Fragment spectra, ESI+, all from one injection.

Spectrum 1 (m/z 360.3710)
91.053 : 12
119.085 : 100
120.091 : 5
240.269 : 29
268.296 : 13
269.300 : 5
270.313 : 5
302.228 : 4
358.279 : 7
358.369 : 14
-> By mass alone: 119.085 C9H11+, 91.053 C7H7+. No formula scored well. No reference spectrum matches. Retention time: 526 s.

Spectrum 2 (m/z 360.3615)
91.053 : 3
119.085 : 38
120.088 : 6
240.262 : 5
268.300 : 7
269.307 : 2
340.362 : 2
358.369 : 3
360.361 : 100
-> Candidate ion formulas, none certain: C25H46N+ (40% of fragment height). Assuming C25H46N+: main product ions: 268.300 C18H38N+, 119.085 C9H11+, 91.053 C7H7+. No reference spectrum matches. Retention time: 528 s.

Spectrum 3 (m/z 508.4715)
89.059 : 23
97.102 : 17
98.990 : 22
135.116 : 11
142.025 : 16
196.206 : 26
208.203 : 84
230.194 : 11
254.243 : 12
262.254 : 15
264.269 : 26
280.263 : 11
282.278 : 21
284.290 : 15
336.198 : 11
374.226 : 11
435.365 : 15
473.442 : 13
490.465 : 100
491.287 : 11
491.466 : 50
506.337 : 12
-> Composition C32H62NO3+; not identified further. Retention time: 532 s.

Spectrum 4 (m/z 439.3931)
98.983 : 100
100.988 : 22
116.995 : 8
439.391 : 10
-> Tentative composition C31H51O+. A better scan would help confirm this. Much of the strong signal is not assigned to this ion. Retention time: 533 s.

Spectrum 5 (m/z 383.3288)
81.070 : 5 = C6H9+
95.085 : 6 = C7H11+
97.064 : 31 = C6H9O+
109.065 : 22 = C7H9O+
110.068 : 4
119.074 : 4
133.102 : 6
147.114 : 4
162.047 : 4
173.096 : 4 = C12H13O+
182.113 : 3
191.143 : 3 = C13H19O+ loss of C14H24
201.161 : 4 = C15H21+ loss of C12H22O
210.128 : 5
239.185 : 4
245.226 : 8 = C18H29+ loss of C9H14O
283.241 : 4 = C21H31+ loss of C6H12O
338.338 : 9
340.353 : 5
365.236 : 3
381.317 : 7
383.329 : 100 = C27H43O+ precursor
-> Tentative composition C27H43O+. Class: Steroids and steroid derivatives. A better scan would help confirm this. (p = 0.85). Retention time: 533 s.
Ranked candidates for C27H42O [M+H]+: 10% CC(C)CCCC(C)C1CCC2C3=CCC4=CC(=O)CCC4(C)C3CCC21C; 4% CC(=CCCC(C)C)C1CCC2C3CCC4=CC(=O)CCC4(C)C3CCC12C; 3% CC(C)CCCC(C)C1=CCC2C3CCC4=CC(=O)CCC4(C)C3CCC12C; 3% CCC(C)C=CC(C)C1CCC2C3CCC4=CC(=O)CCC4(C)C3CCC12C; 3% C=C(CCCC(C)C)C1CCC2C3CCC4=CC(=O)CCC4(C)C3CCC12C; 77% other

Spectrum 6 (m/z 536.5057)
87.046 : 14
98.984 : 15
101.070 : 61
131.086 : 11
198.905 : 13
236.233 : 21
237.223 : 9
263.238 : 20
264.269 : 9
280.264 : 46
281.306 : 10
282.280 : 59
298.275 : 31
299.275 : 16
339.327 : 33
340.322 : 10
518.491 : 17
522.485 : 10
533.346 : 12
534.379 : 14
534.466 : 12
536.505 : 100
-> Tentative composition C34H66NO3+. A better scan would help confirm this. Retention time: 533 s.

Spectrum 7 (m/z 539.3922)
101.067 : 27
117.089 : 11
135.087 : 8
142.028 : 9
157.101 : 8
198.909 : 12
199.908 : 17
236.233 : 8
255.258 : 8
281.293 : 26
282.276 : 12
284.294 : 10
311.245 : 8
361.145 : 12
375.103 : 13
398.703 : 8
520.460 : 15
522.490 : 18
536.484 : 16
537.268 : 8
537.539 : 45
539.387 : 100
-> By mass alone: 157.101 C12H13+. No formula scored well. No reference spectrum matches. Retention time: 535 s.

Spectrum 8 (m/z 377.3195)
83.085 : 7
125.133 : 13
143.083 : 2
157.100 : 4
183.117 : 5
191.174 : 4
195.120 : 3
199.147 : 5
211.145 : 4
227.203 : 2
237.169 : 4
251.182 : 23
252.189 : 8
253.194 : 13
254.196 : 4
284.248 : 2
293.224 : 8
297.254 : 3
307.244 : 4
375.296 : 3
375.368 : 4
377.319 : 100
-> Tentative composition C28H41+. A better scan would help confirm this. Retention time: 537 s.

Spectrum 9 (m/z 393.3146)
109.102 : 2
121.100 : 2 = C9H13+
155.086 : 2 = C12H11+
157.101 : 3 = C12H13+
165.068 : 2 = C13H9+
169.098 : 1
181.101 : 1 = C14H13+
183.115 : 2 = C14H15+
197.095 : 3 = C14H13O+ loss of C14H28
197.131 : 2 = C15H17+ loss of C13H24O
209.133 : 2
211.150 : 3
214.132 : 2
224.149 : 2
228.146 : 1
253.159 : 7 = C18H21O+ loss of C10H20
267.179 : 2
268.182 : 23
269.183 : 4
323.238 : 2
391.371 : 5
393.314 : 100 = C28H41O+ precursor
-> Likely formula C28H40O ([M+H]+, ion C28H41O+). A better scan would help confirm this. (p = 0.82). Retention time: 538 s.
Ranked candidates for C28H40O [M+H]+: 38% Ergosta-4,6,8(14),22-tetraen-3-one, CC(C)C(C)C=CC(C)C1CCC2=C3C=CC4=CC(=O)CCC4(C)C3CCC21C; 3% C=CC(=CC=CC)OCC=C(C)C=CC=C(C)C=CC1=C(C)C(C)CCC1(C)C; 59% other

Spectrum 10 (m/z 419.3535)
98.986 : 17
116.088 : 6
117.037 : 4
125.060 : 6 = C7H9O2+
151.070 : 4
153.054 : 100 = C8H9O3+
154.058 : 10
161.061 : 4
163.072 : 6
171.114 : 4
179.048 : 6
206.118 : 9
227.175 : 4
253.165 : 5
294.259 : 4
378.316 : 5
397.128 : 4
417.231 : 5
417.287 : 4
417.337 : 16
419.352 : 73 = C27H47O3+ precursor
-> Likely formula C27H46O3 ([M+H]+, ion C27H47O3+). A better scan would help confirm this. (p = 0.71). Retention time: 539 s.

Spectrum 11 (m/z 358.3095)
88.078 : 3
91.054 : 14 = C7H7+
115.036 : 3
119.084 : 54 = C9H11+
119.125 : 2
128.081 : 3
136.110 : 2 = C9H14N+
147.115 : 2 = C11H15+
160.118 : 3
240.267 : 2 = C16H34N+ loss of C8H6O
244.177 : 3
268.300 : 9
300.251 : 4
316.136 : 2
328.261 : 2 = C22H34NO+ loss of C2H6
338.347 : 2
339.229 : 3
342.280 : 13
343.289 : 2
356.279 : 5
356.348 : 5
358.310 : 100 = C24H40NO+ precursor
-> Tentative composition C24H40NO+. (p = 0.72). Retention time: 540 s.

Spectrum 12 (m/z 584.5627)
81.031 : 19
117.088 : 31
133.100 : 20 = C10H13+
135.119 : 19
175.132 : 30 = C9H19O3+
186.123 : 22
190.966 : 27
240.177 : 17
266.282 : 25 = C18H36N+
282.277 : 41 = C18H36NO+
284.292 : 31 = C18H38NO+
302.296 : 36
467.347 : 22
467.809 : 16
548.537 : 100 = C36H70NO2+ loss of 2 H2O
549.542 : 34
564.516 : 41
566.549 : 63 = C36H72NO3+ loss of H2O
567.560 : 27
582.368 : 18
582.442 : 24
584.558 : 60 = C36H74NO4+ precursor
-> Likely formula C36H73NO4 ([M+H]+, ion C36H74NO4+). (p = 0.70). Retention time: 540 s.

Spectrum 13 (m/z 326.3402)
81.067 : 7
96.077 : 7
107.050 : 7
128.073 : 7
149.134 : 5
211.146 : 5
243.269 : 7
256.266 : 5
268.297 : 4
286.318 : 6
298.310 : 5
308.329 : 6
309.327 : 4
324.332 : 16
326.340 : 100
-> Tentative composition C21H44NO+. A better scan would help confirm this. Retention time: 540 s.

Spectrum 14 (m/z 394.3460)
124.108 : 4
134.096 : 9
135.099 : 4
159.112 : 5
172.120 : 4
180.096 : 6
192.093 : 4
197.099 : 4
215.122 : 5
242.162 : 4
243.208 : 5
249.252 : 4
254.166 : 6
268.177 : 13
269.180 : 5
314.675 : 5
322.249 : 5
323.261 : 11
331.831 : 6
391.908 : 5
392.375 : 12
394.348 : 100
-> Tentative composition C28H44N+. A better scan would help confirm this. Retention time: 541 s.

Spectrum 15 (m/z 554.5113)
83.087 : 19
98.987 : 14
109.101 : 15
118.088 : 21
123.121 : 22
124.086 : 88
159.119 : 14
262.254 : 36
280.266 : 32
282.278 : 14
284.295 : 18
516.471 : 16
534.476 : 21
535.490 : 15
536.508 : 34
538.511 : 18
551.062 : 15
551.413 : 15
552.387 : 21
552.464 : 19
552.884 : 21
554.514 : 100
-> Composition C34H68NO4+; not identified further. A better scan would help confirm this. Much of the strong signal is not assigned to this ion. Retention time: 541 s.

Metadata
Sample origin: Homo sapiens
Instrument: maXis impact HD
Study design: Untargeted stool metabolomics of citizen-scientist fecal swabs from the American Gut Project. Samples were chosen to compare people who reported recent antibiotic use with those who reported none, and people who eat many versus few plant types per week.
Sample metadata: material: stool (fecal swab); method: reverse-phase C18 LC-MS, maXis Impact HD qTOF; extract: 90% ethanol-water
Data set: American Gut Phase 1 - Metabolomics
